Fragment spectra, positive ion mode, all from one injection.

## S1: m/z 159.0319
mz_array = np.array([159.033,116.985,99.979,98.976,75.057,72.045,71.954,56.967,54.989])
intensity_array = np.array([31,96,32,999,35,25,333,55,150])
Reads as inorganic or metal-containing ion. Estimated probability 0.80. Elutes at 13.2 min.

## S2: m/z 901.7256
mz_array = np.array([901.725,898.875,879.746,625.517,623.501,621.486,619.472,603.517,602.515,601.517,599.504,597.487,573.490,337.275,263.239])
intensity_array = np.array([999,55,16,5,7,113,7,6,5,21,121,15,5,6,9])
Ion formula probably C57H98NaO6+. Elutes at 10.0 min.
Peak formulas, by exact mass: 263.239 C18H31O+; 337.275 C21H37O3+; 601.517 C37H70NaO4+; 603.517 C42H67O2+; 621.486 C39H66NaO4+; 623.501 C39H68NaO4+; 625.517 C39H70NaO4+; 901.725 precursor

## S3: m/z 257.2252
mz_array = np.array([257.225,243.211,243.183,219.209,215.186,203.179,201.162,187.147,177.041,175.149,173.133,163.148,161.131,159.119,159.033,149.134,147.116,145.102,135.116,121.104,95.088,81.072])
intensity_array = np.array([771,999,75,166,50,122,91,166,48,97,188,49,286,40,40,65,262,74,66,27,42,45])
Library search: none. Ranked ion formulas (unconfirmed): C19H29+ (33% of fragment height). Fragments with one fitting formula: 173.133 C13H17+, 145.102 C11H13+. Elutes at 10.6 min.

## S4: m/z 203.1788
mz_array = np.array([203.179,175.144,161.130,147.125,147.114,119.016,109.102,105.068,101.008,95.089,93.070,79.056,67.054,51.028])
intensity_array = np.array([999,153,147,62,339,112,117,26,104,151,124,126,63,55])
Ion formula probably C15H23+. Elutes at 10.6 min.

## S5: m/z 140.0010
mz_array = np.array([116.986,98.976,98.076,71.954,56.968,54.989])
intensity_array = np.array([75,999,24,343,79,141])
Reads as inorganic or metal-containing ion. Estimated probability 0.80. Elutes at 13.2 min.

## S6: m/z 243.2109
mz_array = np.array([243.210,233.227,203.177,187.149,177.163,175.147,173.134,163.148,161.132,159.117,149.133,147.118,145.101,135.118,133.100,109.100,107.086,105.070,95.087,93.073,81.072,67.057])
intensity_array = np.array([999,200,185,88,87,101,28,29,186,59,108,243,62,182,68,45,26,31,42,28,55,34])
Ion formula probably C18H27+. Elutes at 10.7 min.

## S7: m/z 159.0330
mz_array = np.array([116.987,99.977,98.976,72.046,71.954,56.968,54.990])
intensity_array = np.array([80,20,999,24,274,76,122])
Reads as inorganic or metal-containing ion. Estimated probability 0.80. Elutes at 13.6 min.

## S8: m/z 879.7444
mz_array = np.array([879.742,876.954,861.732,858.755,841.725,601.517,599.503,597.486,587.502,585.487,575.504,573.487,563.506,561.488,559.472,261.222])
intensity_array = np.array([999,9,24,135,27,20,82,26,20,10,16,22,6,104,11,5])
Ion formula probably C57H99O6+. Likely class: Glycerolipids. Estimated probability 0.90. Elutes at 10.1 min.
Peak formulas, by exact mass: 559.472 C36H63O4+; 561.488 C36H65O4+; 563.506 C36H67O4+; 573.487 C37H65O4+; 575.504 C37H67O4+; 585.487 C38H65O4+; 597.486 C39H65O4+; 599.503 C39H67O4+; 861.732 C57H97O5+ (loss of H2O); 879.742 precursor

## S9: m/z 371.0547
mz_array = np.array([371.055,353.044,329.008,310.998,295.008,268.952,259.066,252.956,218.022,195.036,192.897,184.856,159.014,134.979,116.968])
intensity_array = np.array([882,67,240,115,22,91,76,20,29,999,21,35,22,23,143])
Reads as metal adduct ion. Estimated probability 0.78. Elutes at 7.8 min.

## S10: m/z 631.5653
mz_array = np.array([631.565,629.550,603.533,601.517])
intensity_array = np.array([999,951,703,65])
Ion formula probably C39H76NaO4+. Elutes at 10.7 min.

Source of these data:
Species: Mus musculus
Method: QTOF positive mode
Treatment: control diet (maternal)
Material: plasma
Time: 10.5 months of age
Data set: Metabolomics Workbench ST000779 - GNPS - Lipidomics pilot project for mice exposure to bisphenol A and high fat diets
Tags: Metabolomics Workbench, ST000779, MS analysis
